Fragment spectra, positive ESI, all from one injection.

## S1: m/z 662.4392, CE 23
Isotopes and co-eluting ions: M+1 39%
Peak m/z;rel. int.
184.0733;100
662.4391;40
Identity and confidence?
Best ion formula, uncertain: C34H65NO9P+. Estimated probability 0.68. Observed at 4.9 min.
Fragment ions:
  662.4391 precursor
  184.0733 C5H15NO4P+

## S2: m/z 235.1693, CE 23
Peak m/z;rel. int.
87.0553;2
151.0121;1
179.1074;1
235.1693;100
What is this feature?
Best ion formula, uncertain: C15H23O2+. Observed at 4.9 min.

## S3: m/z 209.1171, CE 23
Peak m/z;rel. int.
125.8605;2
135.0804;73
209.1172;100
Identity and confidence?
Ion formula C12H17O3+; adduct and structure open. A better scan would help confirm this. Estimated probability 0.97. Observed at 4.9 min.
Fragment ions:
  209.1172 precursor
  135.0804 C9H11O+

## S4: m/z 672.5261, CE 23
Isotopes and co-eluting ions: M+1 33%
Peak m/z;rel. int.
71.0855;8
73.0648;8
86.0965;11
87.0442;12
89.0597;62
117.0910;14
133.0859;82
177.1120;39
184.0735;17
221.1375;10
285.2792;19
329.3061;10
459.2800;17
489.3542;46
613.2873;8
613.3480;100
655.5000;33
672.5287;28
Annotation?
C34H74NO11+; most likely C34H70O11 as [M+NH4]+. No structure assigned. Estimated probability 0.84. Observed at 4.9 min.
Fragment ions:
  672.5287 precursor
  655.5000 C34H71O11+
  459.2800 C20H43O11+
  285.2792 C18H37O2+
  221.1375 C10H21O5+
  184.0735 C9H12O4+•
  177.1120 C8H17O4+
  133.0859 C6H13O3+
  117.0910 C6H13O2+
  89.0597 C4H9O2+
  87.0442 C4H7O2+
  73.0648 C4H9O+
  71.0855 C5H11+
Candidates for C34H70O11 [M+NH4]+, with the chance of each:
  CCCCCCCCCCCCCCOCCOCCOCCOCCOCCOCCOCCOCCOCCOCCO 44%
  other 56%

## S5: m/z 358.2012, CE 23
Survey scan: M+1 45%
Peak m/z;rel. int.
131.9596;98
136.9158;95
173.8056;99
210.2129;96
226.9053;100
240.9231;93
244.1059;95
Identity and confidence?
Best ion formula, uncertain: C21H28NO4+. Observed at 4.9 min.

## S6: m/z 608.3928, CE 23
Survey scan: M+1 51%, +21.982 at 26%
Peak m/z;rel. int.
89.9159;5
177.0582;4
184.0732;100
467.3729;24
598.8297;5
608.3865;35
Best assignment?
Best ion formula, uncertain: C30H59NO9P+. Estimated probability 0.69. Observed at 4.9 min.
Fragment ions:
  608.3865 precursor
  467.3729 C28H51O5+
  184.0732 C5H15NO4P+

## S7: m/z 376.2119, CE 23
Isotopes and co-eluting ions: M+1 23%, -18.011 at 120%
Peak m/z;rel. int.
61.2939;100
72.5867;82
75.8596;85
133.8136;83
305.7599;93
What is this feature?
Best ion formula, uncertain: C21H30NO5+. A better scan would help confirm this. Observed at 5.0 min.

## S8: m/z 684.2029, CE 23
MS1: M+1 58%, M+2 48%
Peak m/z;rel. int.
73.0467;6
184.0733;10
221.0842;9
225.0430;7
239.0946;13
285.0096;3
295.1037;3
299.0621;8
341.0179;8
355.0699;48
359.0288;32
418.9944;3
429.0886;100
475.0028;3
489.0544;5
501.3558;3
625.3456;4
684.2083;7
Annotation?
Likely siloxane background ion. Estimated probability 0.95. Observed at 5.0 min.

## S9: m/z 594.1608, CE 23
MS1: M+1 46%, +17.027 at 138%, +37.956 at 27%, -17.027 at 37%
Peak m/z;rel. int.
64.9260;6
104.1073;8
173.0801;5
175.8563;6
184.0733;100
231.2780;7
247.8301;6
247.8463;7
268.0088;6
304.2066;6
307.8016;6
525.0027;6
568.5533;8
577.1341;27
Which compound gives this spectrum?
Losses from the precursor: NH3 to 577.1341. Formula candidates: C30H28NO12+ (score 0.83, explains 50%). If C30H28NO12+: fragment formulas: 577.1341 C30H25O12+, 268.0088 C10H6NO8+, 173.0801 C8H13O4+. Observed at 5.0 min.

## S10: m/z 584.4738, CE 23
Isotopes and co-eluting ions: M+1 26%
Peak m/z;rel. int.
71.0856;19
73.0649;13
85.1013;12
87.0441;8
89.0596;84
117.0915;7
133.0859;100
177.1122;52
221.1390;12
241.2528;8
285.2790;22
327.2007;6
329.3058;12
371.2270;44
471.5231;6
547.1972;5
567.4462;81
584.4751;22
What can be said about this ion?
[M+NH4]+ of C30H62O9; a weak lead is CCCCCCCCCCCCCCOCCOCCOCCOCCOCCOCCOCCOCCO or something close to it. Estimated probability 0.62. Observed at 5.0 min.
Fragment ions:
  584.4751 precursor
  567.4462 C30H63O9+
  371.2270 C16H35O9+
  327.2007 C14H31O8+
  285.2790 C18H37O2+
  241.2528 C16H33O+
  221.1390 C10H21O5+
  177.1122 C8H17O4+
  133.0859 C6H13O3+
  117.0915 C6H13O2+
  89.0596 C4H9O2+
  87.0441 C4H7O2+
  85.1013 C6H13+
  73.0649 C4H9O+
  71.0856 C5H11+
Candidates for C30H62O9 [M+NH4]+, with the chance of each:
  CCCCCCCCCCCCCCOCCOCCOCCOCCOCCOCCOCCOCCO 62%
  other 38%

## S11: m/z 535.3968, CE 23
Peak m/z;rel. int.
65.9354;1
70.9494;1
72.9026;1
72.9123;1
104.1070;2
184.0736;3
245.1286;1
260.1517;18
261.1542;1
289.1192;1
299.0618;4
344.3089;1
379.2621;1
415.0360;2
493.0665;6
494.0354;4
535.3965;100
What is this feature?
Best ion formula, uncertain: C30H56NaO6+. A better scan would help confirm this. The spectrum may be mixed. Observed at 5.0 min.

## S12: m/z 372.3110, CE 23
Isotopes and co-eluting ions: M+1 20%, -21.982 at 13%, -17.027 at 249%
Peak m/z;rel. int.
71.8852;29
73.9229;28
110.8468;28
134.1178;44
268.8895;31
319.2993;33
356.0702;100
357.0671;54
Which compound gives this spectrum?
Best ion formula, uncertain: C21H42NO4+. Much of the strong signal is not assigned to this ion. Observed at 5.0 min.

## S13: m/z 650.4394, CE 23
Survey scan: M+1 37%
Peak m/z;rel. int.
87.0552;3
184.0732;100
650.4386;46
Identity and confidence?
A weak lead: PC 25:1;O, C33H64NO9P, [M+H]+. Estimated probability 0.51. Observed at 5.0 min.
Fragment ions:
  650.4386 precursor
  184.0732 C5H15NO4P+

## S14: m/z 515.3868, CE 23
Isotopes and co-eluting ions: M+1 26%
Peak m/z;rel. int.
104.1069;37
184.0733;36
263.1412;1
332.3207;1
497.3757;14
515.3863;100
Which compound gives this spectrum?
Losses from the precursor: H2O to 497.3757. Formula candidates: C28H55N2O4S+ (score 0.20, explains 90%). Observed at 5.0 min.

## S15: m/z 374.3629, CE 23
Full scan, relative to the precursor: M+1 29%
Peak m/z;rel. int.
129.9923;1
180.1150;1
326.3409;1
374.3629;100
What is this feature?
Best ion formula, uncertain: C22H48NO3+. A better scan would help confirm this. Observed at 5.0 min.

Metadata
Organism: Homo sapiens
Acquired on: Thermo Orbitrap Exploris 240
Study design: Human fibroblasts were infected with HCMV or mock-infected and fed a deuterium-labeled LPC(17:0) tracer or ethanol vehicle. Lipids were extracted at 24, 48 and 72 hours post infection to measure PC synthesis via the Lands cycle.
Treatment: HCMV infection (TB40/E-GFP)
Time: 48 hours post infection
Strain: HFF-hTERT fibroblasts
Material: cultured fibroblast cells
Sample: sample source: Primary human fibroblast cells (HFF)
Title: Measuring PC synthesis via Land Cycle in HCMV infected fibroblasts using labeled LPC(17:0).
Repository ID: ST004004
